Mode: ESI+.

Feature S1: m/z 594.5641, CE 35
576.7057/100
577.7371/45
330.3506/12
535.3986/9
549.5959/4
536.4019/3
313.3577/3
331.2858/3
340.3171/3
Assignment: Reads as inorganic or metal-containing ion. A better scan would help confirm this. Elutes at 105.0 min.

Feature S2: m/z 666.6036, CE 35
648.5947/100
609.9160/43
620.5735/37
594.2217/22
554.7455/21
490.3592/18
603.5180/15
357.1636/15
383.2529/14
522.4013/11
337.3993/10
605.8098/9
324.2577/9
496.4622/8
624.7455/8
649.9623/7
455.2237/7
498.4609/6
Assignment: A weak lead: Cer 41:2;O4, C41H79NO5, [M+H]+. Elutes at 105.0 min.

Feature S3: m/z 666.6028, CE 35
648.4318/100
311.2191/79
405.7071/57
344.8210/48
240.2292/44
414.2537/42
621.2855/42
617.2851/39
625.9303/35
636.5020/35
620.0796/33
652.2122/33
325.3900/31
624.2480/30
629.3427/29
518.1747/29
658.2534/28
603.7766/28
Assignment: Best ion formula, uncertain: C41H80NO5+. A better scan would help confirm this. Much of the strong signal is not assigned to this ion. Elutes at 105.1 min.

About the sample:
Listed for the study as a whole: Petroselinum crispum, blank sample
Acquired on: LTQ-FT (Thermo Fisher Scientific)
This injection: cultivar: Paramount; treatment: cultivation shelf grown, 15N labeled; organism: Petroselinum crispum; tissue: root
Dataset: LC-MS analysis of parsley
